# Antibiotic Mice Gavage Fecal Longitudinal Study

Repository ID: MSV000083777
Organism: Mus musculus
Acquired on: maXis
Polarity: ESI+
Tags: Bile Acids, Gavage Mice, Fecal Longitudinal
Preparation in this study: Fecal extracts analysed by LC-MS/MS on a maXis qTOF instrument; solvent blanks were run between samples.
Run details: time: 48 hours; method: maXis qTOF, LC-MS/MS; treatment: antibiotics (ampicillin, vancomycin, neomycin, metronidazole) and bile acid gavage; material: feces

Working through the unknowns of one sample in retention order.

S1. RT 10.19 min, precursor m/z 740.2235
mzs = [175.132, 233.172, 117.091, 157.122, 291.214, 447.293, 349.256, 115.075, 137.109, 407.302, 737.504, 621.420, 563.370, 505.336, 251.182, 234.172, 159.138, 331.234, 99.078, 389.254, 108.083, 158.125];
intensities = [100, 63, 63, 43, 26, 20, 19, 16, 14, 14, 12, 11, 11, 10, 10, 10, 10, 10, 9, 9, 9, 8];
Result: Fragments with one fitting formula: 159.138 C9H19O2+, 157.122 C9H17O2+, 117.091 C6H13O2+, 115.075 C6H11O2+. No confident formula. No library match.

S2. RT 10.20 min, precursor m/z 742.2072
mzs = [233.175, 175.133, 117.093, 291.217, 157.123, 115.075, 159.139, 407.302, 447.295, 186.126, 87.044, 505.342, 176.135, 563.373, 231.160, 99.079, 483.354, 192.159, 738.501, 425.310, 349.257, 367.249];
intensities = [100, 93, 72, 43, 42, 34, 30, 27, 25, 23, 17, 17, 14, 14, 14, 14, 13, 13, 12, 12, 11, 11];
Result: Fragments with one fitting formula: 115.075 C6H11O2+, 87.044 C4H7O2+. No confident formula. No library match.

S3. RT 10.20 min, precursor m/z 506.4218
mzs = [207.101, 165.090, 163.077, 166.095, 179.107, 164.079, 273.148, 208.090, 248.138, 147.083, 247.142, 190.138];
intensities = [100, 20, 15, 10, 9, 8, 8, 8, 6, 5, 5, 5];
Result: Ranked ion formulas (unconfirmed): C31H56NO4+, score 0.31. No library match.

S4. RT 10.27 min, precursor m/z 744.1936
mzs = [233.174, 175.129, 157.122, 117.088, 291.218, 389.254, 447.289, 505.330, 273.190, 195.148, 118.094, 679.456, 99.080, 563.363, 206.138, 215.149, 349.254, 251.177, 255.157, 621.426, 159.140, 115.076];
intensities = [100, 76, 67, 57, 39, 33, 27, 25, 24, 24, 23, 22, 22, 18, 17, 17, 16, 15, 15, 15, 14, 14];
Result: Fragments with one fitting formula: 157.122 C9H17O2+, 99.080 C6H11O+. No confident formula. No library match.

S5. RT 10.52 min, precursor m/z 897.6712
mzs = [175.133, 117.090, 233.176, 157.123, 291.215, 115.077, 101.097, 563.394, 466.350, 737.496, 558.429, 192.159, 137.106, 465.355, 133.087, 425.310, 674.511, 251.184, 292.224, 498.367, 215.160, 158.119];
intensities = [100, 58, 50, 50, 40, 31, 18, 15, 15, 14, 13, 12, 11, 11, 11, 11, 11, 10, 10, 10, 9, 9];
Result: Fragments with one fitting formula: 137.106 C8H13N2+. No confident formula. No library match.

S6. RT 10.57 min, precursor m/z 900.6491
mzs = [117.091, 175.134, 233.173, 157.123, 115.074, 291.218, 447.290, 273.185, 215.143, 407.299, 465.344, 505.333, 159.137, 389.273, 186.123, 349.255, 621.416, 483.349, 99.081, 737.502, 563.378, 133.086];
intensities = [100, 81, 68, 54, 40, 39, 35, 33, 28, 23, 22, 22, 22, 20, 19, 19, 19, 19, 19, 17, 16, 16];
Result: Fragments with one fitting formula: 157.123 C9H17O2+, 133.086 C6H13O3+, 117.091 C6H13O2+. Possible markers: 133.086 (polyethylene glycol unit). No confident formula. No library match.

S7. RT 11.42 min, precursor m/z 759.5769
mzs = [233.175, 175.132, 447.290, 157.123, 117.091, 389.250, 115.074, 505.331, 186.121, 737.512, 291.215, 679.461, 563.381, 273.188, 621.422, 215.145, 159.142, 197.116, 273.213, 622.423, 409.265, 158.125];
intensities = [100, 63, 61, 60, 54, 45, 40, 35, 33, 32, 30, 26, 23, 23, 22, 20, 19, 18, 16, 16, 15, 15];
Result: Fragments with one fitting formula: 117.091 C6H13O2+. No confident formula. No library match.

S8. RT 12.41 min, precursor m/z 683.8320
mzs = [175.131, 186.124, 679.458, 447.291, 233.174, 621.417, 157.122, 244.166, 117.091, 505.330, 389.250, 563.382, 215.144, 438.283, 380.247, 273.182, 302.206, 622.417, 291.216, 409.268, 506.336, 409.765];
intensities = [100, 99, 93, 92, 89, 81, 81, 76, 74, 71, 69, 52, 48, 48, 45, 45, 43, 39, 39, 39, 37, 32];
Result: Fragments with one fitting formula: 117.091 C6H13O2+. No confident formula. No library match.
